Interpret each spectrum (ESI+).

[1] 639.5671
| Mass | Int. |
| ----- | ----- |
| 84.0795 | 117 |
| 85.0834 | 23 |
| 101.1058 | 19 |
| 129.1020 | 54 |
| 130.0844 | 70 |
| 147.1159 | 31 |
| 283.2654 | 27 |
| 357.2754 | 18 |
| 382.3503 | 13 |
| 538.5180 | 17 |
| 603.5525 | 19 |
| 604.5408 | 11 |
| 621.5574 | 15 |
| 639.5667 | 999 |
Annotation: Mass differences fit H2O to 621.5574. Small ions: 147.1159 C11H15+, 84.0795 C5H10N+. Commonly read as 84.0795 (lysine or pipecolate immonium), though other structures fit. RT = 7.5 min

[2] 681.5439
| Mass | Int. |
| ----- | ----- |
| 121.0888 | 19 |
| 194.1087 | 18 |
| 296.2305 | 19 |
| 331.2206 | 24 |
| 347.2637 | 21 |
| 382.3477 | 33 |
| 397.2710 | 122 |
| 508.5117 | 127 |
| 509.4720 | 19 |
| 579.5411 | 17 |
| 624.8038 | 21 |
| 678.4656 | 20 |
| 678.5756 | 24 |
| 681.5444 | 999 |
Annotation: Best ion formula, uncertain: C44H73O5+. This ion alone may not settle the call. RT = 7.6 min

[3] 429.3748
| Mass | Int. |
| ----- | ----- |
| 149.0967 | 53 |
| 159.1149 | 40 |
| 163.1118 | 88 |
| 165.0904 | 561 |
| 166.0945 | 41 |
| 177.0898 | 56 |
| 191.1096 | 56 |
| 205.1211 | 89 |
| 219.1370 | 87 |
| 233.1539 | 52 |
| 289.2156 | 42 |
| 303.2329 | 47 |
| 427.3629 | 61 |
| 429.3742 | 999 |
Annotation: Ion formula C29H49O2+; adduct and structure open. This scan alone may not settle the call. RT = 8.7 min.
Annotated peaks: 163.1118: C11H15O+; 165.0904: C10H13O2+; 177.0898: C11H13O2+; 205.1211: C13H17O2+; 219.1370: C14H19O2+; 233.1539: C15H21O2+; 289.2156: C19H29O2+; 429.3742: C29H49O2+ precursor

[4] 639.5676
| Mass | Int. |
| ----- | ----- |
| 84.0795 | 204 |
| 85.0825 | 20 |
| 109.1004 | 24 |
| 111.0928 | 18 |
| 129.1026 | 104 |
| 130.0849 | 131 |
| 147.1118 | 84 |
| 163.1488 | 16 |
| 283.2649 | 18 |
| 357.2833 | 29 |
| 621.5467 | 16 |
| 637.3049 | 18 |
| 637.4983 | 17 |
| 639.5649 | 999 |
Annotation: Small ions: 147.1118 C6H15N2O2+, 129.1026 C6H13N2O+, 109.1004 C8H13+, 84.0795 C5H10N+. Commonly read as 84.0795 (lysine or pipecolate immonium), though other structures fit. Tentative formulas, best first: C38H75N2O5+, score 0.48. RT = 7.5 min

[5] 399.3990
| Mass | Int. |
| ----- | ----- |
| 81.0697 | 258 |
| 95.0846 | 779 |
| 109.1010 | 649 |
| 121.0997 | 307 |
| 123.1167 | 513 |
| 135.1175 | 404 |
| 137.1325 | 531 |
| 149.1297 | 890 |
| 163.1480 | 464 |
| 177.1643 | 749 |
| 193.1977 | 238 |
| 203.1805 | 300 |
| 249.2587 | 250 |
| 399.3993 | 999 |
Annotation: Ion formula C29H51+; adduct and structure open. RT = 7.6 min

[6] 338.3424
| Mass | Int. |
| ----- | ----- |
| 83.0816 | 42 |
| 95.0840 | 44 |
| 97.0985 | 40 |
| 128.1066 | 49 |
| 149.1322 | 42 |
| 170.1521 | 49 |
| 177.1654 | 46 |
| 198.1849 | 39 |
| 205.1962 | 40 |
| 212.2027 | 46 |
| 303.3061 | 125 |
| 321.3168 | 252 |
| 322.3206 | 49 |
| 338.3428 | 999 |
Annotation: Ion formula C22H44NO+; adduct and structure open. This scan alone may not settle the call. RT = 7.9 min

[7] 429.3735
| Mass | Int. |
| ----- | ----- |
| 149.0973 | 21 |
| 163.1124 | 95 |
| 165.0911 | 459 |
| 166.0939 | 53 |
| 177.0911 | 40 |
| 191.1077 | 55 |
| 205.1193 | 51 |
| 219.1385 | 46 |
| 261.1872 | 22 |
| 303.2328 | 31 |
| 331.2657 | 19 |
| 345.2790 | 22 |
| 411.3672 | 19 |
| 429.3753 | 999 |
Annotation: Tentative formulas, best first: C29H49O2+, score 0.49. RT = 8.7 min

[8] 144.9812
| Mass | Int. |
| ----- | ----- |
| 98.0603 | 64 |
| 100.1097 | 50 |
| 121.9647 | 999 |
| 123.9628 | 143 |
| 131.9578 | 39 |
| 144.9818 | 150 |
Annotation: Best ion formula, uncertain: C2H7ClO3P+. Some main peaks are unassigned, so the spectrum may be mixed. RT = 8.7 min

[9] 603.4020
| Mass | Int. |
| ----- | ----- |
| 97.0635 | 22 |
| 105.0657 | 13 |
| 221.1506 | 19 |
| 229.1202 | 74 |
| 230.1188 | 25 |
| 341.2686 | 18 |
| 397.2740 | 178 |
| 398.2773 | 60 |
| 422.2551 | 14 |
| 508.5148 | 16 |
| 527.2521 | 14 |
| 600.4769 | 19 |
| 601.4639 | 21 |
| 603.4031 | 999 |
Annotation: No confident match or formula. RT = 7.4 min

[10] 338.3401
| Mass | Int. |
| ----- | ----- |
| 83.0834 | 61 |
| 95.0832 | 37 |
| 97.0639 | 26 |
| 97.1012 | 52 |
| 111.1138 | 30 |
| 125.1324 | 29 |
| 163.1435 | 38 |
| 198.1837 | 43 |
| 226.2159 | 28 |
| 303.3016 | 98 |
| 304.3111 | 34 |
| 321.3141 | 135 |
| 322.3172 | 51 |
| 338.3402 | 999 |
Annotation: C22H44NO+; most likely C22H43NO as [M+H]+. No structure assigned. RT = 7.8 min.
Annotated peaks: 97.0639: C6H9O+; 97.1012: C7H13+; 125.1324: C9H17+; 198.1837: C12H24NO+; 226.2159: C14H28NO+; 303.3016: C22H39+ (H2O + NH3 lost); 321.3141: C22H41O+ (NH3 lost); 338.3402: C22H44NO+ precursor

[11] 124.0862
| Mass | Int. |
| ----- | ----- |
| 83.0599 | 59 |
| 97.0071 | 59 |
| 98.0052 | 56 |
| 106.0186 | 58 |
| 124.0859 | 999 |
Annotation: Ion formula C6H10N3+; adduct and structure open. This scan alone may not settle the call. RT = 8.1 min

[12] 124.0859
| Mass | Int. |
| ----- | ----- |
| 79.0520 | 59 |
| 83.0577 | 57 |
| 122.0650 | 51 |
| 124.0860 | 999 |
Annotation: Ion formula C6H10N3+; adduct and structure open. This scan alone may not settle the call. RT = 8.3 min

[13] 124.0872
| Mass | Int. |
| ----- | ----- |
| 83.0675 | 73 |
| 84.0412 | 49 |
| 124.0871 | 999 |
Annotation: Best ion formula, uncertain: C6H10N3+. This scan alone may not settle the call. RT = 8.8 min

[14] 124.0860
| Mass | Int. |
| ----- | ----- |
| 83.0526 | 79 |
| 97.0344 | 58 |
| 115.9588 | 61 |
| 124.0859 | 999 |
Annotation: Ion formula C6H10N3+; adduct and structure open. This scan alone may not settle the call. RT = 7.9 min

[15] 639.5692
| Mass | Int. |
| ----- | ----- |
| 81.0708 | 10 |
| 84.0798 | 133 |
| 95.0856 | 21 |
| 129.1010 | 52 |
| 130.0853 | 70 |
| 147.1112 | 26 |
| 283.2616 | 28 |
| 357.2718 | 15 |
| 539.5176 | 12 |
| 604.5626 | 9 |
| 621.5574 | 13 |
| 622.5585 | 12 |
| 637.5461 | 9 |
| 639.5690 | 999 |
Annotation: Small ions: 147.1112 C6H15N2O2+, 95.0856 C7H11+, 84.0798 C5H10N+. Commonly read as 84.0798 (lysine or pipecolate immonium), though other structures fit. Tentative formulas, best first: C38H75N2O5+, score 0.26. RT = 7.5 min

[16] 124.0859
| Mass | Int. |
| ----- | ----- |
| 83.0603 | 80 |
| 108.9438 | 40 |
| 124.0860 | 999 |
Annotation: Ion formula C6H10N3+; adduct and structure open. This scan alone may not settle the call. RT = 7.8 min.
Annotated peaks: 83.0603: C4H7N2+ (C2H3N lost); 124.0860: C6H10N3+ precursor

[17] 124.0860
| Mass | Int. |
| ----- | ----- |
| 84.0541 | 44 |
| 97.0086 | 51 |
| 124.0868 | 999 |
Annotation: Ion formula C6H10N3+; adduct and structure open. This scan alone may not settle the call. RT = 8.1 min

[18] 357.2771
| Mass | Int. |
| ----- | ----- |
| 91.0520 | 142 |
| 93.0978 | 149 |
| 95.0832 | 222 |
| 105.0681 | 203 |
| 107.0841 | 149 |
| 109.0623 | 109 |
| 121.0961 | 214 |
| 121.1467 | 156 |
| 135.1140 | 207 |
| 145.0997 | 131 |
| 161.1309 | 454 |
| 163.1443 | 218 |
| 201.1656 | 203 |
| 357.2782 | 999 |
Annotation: Best ion formula, uncertain: C24H37O2+. Some main peaks are unassigned, so the spectrum may be mixed. RT = 7.4 min

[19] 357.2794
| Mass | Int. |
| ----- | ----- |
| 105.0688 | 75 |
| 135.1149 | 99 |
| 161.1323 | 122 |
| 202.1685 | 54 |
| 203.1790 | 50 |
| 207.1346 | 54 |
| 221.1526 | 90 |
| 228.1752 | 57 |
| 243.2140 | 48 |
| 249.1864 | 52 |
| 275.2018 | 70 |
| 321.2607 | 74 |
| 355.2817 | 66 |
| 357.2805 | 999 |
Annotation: Small ions: 161.1323 C12H17+, 105.0688 C8H9+. RT = 7.4 min

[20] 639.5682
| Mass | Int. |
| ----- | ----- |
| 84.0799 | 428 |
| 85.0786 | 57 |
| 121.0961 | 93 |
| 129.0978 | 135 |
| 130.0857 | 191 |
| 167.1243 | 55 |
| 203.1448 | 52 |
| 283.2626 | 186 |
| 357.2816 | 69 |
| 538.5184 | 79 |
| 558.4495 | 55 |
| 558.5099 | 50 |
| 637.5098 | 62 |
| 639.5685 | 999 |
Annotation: Best ion formula, uncertain: C38H75N2O5+. This spectrum alone may not be enough to confirm it. RT = 7.5 min.
Annotated peaks: 84.0799: C5H10N+; 121.0961: C4H13N2O2+; 130.0857: C6H12NO2+; 283.2626: C18H35O2+; 538.5184: C34H68NO3+; 639.5685: C38H75N2O5+ precursor

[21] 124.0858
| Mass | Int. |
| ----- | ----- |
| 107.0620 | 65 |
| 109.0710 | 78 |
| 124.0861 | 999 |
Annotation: Ion formula C6H10N3+; adduct and structure open. This scan alone may not settle the call. RT = 7.9 min

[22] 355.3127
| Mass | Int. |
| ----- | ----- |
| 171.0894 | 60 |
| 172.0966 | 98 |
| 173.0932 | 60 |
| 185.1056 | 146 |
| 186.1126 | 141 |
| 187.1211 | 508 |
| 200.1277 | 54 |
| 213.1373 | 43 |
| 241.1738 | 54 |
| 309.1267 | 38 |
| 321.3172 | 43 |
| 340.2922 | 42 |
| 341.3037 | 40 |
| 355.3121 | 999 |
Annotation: Best ion formula, uncertain: C24H39N2+. This scan alone may not settle the call. RT = 8.7 min.
Annotated peaks: 185.1056: C12H13N2+; 187.1211: C12H15N2+; 213.1373: C14H17N2+; 355.3121: C24H39N2+ precursor

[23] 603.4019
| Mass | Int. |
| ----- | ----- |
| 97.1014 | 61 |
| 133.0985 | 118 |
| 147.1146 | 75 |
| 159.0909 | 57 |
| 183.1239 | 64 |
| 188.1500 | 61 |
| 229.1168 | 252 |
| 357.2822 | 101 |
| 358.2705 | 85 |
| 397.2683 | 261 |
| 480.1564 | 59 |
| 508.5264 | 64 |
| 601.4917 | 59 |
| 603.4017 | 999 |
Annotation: Small ions: 159.0909 C10H11N2+, 97.1014 C7H13+. Commonly read as 159.0909 (tryptophan immonium), though other structures fit. RT = 7.4 min

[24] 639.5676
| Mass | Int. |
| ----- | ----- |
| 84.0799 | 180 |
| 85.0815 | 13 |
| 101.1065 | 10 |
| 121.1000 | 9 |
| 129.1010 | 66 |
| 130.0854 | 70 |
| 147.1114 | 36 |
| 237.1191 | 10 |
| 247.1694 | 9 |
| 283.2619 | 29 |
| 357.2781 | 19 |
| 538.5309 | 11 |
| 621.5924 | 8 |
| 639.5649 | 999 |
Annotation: Tentative formulas, best first: C38H75N2O5+, score 0.62. Under C38H75N2O5+: main product ions: 283.2619 C18H35O2+, 247.1694 C16H23O2+, 147.1114 C6H15N2O2+, 130.0854 C6H12NO2+, 129.1010 C6H13N2O+, 121.1000 C9H13+, 101.1065 C5H13N2+, 84.0799 C5H10N+. RT = 7.5 min

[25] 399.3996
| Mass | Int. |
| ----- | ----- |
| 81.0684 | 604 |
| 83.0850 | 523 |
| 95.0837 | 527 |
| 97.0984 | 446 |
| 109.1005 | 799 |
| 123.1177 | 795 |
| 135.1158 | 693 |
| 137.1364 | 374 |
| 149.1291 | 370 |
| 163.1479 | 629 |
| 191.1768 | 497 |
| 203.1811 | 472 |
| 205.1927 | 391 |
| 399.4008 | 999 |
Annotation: Small ions: 163.1479 C12H19+, 135.1158 C10H15+, 109.1005 C8H13+, 83.0850 C6H11+. RT = 7.6 min

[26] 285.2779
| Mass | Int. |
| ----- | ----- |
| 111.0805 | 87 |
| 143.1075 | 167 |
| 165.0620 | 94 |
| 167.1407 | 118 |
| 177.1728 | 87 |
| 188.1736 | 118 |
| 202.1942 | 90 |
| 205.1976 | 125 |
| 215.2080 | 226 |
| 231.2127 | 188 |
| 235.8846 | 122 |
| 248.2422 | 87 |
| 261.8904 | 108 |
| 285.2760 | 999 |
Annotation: Best ion formula, uncertain: C18H37O2+. RT = 7.5 min

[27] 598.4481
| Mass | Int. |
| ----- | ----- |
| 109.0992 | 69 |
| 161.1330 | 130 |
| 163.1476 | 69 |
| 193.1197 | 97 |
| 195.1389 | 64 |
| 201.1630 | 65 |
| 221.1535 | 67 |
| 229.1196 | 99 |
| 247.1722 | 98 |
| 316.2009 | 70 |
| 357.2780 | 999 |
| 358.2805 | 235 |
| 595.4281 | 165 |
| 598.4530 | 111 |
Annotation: Small ions: 163.1476 C12H19+. RT = 7.4 min

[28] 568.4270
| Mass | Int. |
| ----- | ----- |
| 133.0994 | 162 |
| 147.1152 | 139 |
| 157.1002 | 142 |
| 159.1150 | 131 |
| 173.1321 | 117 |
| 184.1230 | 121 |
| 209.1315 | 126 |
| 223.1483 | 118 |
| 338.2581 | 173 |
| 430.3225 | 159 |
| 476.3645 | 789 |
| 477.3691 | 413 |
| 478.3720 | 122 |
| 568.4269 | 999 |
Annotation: Small ions: 173.1321 C13H17+, 157.1002 C12H13+. RT = 7.8 min

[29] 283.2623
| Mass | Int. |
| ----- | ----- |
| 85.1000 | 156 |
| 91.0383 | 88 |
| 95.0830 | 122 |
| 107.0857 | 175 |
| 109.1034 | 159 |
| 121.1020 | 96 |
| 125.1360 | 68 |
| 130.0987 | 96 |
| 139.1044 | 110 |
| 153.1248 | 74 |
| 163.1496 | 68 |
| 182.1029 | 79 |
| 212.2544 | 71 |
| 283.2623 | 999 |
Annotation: C18H35O2+; most likely C18H34O2 as [M+H]+. No structure assigned. RT = 7.4 min

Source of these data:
Species: Homo sapiens
Instrument: maXis
Clinical group: healthy
Material: feces
Method: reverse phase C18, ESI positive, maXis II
Extract: methanol-water (1:1)
Study: twin study
